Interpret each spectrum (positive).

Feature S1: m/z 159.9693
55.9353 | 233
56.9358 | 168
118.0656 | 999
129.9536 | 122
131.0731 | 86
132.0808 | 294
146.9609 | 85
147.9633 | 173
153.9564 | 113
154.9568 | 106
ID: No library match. No formula scored well. RT 515 s.

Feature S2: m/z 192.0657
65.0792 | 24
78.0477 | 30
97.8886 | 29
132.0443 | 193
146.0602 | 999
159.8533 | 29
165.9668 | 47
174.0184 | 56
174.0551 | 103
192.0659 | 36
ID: Likely (2-oxo-2,3-dihydro-1H-indol-3-yl)acetic acid, O=C(O)CC1C(O)=Nc2ccccc21 (C10H9NO3, [M+H]+). Likely class: Indoles and derivatives. Estimated probability 0.75. RT 518 s.
Possible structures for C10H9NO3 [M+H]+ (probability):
- (2-oxo-2,3-dihydro-1H-indol-3-yl)acetic acid, O=C(O)CC1C(O)=Nc2ccccc21, p=75%
- 4-hydroxy-1,2-dihydroquinoline-2-carboxylic acid, O=C(O)C1C=C(O)c2ccccc2N1, p=3%
- other, p=22%
Peak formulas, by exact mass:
- 132.0443 C8H6NO+
- 146.0602 C9H8NO+
- 174.0551 C10H8NO2+
- 192.0659 C10H10NO3+ (precursor)

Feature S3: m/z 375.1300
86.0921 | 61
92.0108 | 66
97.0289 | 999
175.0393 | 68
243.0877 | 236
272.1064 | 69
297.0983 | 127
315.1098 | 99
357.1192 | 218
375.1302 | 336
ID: [M+H]+ of C17H18N4O6; a weak lead is Vitamin B2 aldehyde, Cc1cc2nc3c(=O)[nH]c(=O)nc-3n(CC(O)C(O)C(O)C=O)c2cc1C or something close to it. Estimated probability 0.51. RT 540 s.
Possible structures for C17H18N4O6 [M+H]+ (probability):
- Vitamin B2 aldehyde, Cc1cc2nc3c(=O)[nH]c(=O)nc-3n(CC(O)C(O)C(O)C=O)c2cc1C, p=36%
- Cc1cc2nc3c(=O)[nH]c(=O)nc-3n(CC3OC(O)C(O)C3O)c2cc1C, p=32%
- other, p=32%
Peak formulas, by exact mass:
- 97.0289 C5H5O2+
- 175.0393 C10H7O3+
- 243.0877 C11H15O6+
- 315.1098 C15H15N4O4+
- 375.1302 C17H19N4O6+ (precursor)

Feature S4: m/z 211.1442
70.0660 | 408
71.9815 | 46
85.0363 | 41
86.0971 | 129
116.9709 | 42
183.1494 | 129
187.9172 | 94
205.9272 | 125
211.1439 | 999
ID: [M+H]+ of C11H18N2O2; a weak lead is Cyclo(proline-leucine), CC(C)CC1NC(=O)C2CCCN2C1=O or something close to it. Likely class: Carboxylic acids and derivatives. Estimated probability 0.58. RT 591 s.
Possible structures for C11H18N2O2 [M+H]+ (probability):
- Cyclo(proline-leucine), CC(C)CC1NC(=O)C2CCCN2C1=O, p=58%
- CC(C)C1C(=O)N2CCCC2C(=O)N1C, p=5%
- CCCCC1NC(=O)C2CCCN2C1=O, p=4%
- other, p=33%
Peak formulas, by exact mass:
- 70.0660 C4H8N+
- 86.0971 C5H12N+
- 183.1494 C10H19N2O+
- 211.1439 C11H19N2O2+ (precursor)

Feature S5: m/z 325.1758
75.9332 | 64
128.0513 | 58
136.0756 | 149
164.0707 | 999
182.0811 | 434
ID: Likely formula C16H24N2O5 ([M+H]+, ion C16H25N2O5+). Estimated probability 0.83. RT 644 s.
Peak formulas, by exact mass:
- 136.0756 C8H10NO+
- 164.0707 C9H10NO2+
- 182.0811 C9H12NO3+

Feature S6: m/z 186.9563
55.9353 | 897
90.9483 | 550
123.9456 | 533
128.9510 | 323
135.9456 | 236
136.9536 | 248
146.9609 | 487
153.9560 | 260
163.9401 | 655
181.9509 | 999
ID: Likely inorganic or metal-containing ion. Estimated probability 0.80. RT 645 s.

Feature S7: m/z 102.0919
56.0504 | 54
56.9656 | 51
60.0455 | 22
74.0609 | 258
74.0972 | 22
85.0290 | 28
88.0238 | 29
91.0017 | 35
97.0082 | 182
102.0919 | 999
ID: Composition C5H12NO+; not identified further. RT 683 s.

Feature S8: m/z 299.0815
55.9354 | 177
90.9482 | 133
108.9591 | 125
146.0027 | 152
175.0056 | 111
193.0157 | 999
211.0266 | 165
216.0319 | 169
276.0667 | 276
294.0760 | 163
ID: Likely iron adduct ion: FeC12H21NO4+. Estimated probability 0.64. RT 693 s.

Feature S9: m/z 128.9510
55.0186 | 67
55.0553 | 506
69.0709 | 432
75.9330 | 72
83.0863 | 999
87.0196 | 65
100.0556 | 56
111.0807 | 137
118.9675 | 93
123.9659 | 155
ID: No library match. No formula scored well. RT 708 s.

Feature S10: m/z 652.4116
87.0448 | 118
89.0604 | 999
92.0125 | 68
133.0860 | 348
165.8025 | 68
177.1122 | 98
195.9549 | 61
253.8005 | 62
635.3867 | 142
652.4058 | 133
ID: Likely HO-PEG14-OH, OCCOCCOCCOCCOCCOCCOCCOCCOCCOCCOCCOCCOCCOCCO (C28H58O15, [M+NH4]+). Estimated probability 0.84. RT 726 s.
Possible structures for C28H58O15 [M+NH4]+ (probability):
- HO-PEG14-OH, OCCOCCOCCOCCOCCOCCOCCOCCOCCOCCOCCOCCOCCOCCO, p=84%
- other, p=16%
Peak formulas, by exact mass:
- 87.0448 C4H7O2+
- 89.0604 C4H9O2+
- 133.0860 C6H13O3+
- 177.1122 C8H17O4+
- 635.3867 C28H59O15+

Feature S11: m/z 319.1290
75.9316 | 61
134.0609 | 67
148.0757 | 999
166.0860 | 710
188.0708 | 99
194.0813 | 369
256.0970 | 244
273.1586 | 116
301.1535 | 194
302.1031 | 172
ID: Best ion formula, uncertain: C16H19N2O5+. Estimated probability 0.59. RT 881 s.
Peak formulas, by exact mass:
- 134.0609 C8H8NO+
- 148.0757 C9H10NO+
- 166.0860 C9H12NO2+
- 188.0708 C11H10NO2+
- 194.0813 C10H12NO3+
- 256.0970 C15H14NO3+
- 302.1031 C16H16NO5+

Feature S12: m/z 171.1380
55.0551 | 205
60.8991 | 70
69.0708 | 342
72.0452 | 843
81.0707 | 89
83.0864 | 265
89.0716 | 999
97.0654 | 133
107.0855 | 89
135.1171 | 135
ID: Likely formula C10H18O2 ([M+H]+, ion C10H19O2+). RT 897 s.

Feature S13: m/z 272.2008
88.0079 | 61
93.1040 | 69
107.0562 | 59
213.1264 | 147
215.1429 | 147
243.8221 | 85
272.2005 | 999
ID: Best ion formula, uncertain: C18H26NO+. RT 960 s.

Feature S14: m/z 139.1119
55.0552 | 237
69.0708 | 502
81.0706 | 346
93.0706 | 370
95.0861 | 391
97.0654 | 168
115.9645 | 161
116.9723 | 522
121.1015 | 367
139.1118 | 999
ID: Composition C9H15O+; not identified further. Estimated probability 1.00. RT 969 s.
Possible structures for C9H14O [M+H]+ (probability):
- Trans,cis-2,6-Nonadienal, CCC=CCCC=CC=O, p=8%
- other, p=92%
Peak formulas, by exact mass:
- 55.0552 C4H7+
- 69.0708 C5H9+
- 81.0706 C6H9+
- 93.0706 C7H9+
- 95.0861 C7H11+
- 97.0654 C6H9O+
- 121.1015 C9H13+
- 139.1118 C9H15O+ (precursor)

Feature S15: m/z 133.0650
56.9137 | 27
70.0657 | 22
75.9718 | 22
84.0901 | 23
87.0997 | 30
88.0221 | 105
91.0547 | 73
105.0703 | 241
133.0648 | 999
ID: Composition C9H9O+; not identified further. A better scan would help confirm this. Estimated probability 0.98. RT 1010 s.
Peak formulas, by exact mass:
- 91.0547 C7H7+
- 105.0703 C8H9+
- 133.0648 C9H9O+ (precursor)

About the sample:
Mass spectrometer: Q Exactive
Study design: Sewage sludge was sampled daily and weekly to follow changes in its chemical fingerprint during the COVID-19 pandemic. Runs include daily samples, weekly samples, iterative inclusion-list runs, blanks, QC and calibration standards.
Material: sewage sludge
Method: iterative inclusion list acquisition
Study: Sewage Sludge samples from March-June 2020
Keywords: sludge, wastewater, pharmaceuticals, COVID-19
